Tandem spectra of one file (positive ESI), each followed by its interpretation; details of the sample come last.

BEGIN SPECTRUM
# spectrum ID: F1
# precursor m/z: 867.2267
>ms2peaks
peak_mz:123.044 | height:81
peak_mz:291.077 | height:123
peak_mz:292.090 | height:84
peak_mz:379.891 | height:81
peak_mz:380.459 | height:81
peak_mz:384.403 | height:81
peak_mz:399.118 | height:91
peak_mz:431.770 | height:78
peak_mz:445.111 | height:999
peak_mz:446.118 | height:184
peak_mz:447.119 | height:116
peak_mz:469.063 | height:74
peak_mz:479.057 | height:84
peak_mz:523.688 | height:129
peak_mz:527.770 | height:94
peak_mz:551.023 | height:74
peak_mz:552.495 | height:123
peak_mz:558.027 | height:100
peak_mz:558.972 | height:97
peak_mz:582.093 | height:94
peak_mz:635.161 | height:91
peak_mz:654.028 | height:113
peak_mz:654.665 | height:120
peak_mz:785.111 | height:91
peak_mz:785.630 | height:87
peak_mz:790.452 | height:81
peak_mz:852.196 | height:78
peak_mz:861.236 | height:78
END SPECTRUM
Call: Best ion formula, uncertain: C40H44NaO20+. This scan alone may not settle the call. Estimated probability 0.70. Observed at 1.4 min.
Annotated peaks: 123.044 = C7H7O2+; 291.077 = C20H12NaO+; 399.118 = C23H20NaO5+; 479.057 = C22H16NaO11+; 551.023 = C20H16NaO17+; 635.161 = C29H31O16+

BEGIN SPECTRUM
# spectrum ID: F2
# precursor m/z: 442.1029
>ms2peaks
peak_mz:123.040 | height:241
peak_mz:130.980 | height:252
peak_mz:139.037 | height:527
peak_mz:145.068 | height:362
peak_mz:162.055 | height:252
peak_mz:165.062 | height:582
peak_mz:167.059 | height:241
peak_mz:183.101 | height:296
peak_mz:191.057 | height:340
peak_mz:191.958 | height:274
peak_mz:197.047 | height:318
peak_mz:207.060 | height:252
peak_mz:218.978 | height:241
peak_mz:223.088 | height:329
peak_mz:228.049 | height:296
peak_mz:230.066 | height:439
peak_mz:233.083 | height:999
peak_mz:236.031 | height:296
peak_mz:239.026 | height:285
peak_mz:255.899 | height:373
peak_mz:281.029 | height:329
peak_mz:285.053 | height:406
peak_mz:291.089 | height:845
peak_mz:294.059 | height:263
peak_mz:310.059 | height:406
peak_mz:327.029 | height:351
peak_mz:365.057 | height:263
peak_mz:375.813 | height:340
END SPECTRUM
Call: Mass differences fit C5H8O4 to 310.059. No formula scored well. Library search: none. Observed at 1.6 min.

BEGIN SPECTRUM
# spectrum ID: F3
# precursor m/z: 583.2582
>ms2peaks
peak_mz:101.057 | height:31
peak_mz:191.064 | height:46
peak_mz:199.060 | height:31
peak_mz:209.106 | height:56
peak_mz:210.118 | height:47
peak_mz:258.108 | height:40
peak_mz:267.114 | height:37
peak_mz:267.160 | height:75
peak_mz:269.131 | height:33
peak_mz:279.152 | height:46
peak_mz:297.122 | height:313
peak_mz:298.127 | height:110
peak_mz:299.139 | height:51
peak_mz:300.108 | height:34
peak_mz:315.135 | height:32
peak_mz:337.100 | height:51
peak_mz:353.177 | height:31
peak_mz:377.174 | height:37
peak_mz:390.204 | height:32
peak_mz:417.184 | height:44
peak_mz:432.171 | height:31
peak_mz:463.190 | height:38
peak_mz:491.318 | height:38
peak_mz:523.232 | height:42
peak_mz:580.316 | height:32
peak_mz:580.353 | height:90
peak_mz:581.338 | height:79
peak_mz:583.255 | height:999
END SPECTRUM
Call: Best ion formula, uncertain: C33H35N4O6+. This scan alone may not settle the call. Estimated probability 0.82. Observed at 4.6 min.
Annotated peaks: 209.106 = C14H13N2+; 258.108 = C10H16N3O5+; 267.114 = C16H15N2O2+; 269.131 = C21H17+; 297.122 = C17H17N2O3+; 299.139 = C17H19N2O3+; 300.108 = C16H16N2O4+•; 315.135 = C20H17N3O+•; 417.184 = C30H25O2+ (loss of C3H10N4O4); 432.171 = C28H22N3O2+ (loss of C5H13NO4); 523.232 = C31H31N4O4+ (loss of C2H4O2); 583.255 = C33H35N4O6+ precursor

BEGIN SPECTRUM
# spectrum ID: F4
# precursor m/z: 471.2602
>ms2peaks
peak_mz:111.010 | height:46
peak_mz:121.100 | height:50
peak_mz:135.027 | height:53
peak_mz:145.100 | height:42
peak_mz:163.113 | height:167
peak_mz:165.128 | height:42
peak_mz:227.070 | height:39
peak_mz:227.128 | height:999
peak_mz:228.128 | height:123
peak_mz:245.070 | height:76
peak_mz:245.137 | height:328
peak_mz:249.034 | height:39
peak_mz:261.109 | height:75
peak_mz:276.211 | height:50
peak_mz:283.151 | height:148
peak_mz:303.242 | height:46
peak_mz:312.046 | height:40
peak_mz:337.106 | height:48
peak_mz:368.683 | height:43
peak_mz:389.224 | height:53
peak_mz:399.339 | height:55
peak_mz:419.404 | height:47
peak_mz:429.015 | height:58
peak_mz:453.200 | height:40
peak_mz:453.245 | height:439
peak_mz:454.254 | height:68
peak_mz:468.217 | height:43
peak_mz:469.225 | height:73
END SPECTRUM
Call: Best ion formula, uncertain: C24H39O9+. This scan alone may not settle the call. Estimated probability 0.81. Observed at 4.6 min.
Annotated peaks: 121.100 = C9H13+; 145.100 = C11H13+; 165.128 = C11H17O+; 227.128 = C12H19O4+; 245.137 = C12H21O5+; 453.245 = C24H37O8+ (loss of H2O)

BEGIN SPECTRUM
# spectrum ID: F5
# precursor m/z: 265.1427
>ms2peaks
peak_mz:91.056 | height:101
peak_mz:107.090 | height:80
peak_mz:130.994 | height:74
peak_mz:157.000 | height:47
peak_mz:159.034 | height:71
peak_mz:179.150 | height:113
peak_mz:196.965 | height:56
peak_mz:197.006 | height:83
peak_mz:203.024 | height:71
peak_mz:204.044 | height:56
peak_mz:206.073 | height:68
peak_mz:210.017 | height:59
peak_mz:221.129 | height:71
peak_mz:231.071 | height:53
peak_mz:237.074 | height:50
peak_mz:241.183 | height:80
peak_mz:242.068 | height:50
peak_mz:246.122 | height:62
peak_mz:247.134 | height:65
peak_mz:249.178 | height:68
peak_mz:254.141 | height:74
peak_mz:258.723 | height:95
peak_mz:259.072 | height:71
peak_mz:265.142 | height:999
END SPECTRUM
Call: Best ion formula, uncertain: C15H21O4+. This scan alone may not settle the call. Observed at 4.8 min.

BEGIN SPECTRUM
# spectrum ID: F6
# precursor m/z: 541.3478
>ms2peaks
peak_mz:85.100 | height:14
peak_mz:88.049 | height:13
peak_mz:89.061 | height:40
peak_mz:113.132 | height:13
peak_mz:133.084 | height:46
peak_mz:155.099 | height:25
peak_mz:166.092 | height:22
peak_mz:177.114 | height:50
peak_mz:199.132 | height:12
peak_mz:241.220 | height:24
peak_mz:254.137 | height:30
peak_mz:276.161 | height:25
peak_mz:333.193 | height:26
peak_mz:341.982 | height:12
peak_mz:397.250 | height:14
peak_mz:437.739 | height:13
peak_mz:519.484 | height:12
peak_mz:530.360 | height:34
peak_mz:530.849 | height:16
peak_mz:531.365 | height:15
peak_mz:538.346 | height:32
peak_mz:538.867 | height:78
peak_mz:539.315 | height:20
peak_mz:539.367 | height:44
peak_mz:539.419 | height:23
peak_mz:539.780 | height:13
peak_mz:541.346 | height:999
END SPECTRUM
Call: Small ions: 113.132 C8H17+, 85.100 C6H13+. No formula scored well. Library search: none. Observed at 6.3 min.

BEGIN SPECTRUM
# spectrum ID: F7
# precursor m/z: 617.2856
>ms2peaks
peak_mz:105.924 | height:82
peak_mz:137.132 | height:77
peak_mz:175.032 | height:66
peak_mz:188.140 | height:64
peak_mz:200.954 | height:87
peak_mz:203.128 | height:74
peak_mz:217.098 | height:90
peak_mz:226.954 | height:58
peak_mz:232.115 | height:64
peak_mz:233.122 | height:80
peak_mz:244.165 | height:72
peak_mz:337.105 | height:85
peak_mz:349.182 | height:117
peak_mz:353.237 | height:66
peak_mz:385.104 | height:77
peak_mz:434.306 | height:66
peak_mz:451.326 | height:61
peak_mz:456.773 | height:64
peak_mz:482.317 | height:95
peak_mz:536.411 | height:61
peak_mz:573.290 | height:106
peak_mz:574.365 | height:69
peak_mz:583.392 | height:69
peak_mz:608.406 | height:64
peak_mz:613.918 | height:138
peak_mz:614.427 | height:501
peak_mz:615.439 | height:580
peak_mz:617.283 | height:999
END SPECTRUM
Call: Small ions: 137.132 C10H17+. No formula scored well. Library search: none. Observed at 7.4 min.

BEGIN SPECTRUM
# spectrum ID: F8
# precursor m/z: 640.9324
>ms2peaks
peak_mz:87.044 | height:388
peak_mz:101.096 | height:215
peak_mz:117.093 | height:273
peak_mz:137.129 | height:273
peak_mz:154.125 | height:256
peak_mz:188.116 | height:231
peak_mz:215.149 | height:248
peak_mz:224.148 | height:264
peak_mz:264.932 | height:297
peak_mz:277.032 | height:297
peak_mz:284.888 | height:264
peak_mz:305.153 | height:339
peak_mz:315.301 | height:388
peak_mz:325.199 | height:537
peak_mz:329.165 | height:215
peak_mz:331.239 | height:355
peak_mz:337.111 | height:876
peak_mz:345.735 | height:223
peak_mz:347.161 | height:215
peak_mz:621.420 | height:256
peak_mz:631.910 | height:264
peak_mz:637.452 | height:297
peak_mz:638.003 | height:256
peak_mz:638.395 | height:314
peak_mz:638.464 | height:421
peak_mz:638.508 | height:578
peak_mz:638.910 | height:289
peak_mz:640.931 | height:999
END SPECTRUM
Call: Small ions: 101.096 C6H13O+, 87.044 C4H7O2+. No formula scored well. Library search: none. Observed at 7.7 min.

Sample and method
Species: Homo sapiens
Instrument: maXis
Preparation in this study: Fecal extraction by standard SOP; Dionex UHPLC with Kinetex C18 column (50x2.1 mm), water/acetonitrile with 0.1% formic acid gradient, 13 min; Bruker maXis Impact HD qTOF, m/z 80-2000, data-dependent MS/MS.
Sample: material: feces
Title: Danone fermentation study
Keywords: fecal, fermentation, fermented foods
Repository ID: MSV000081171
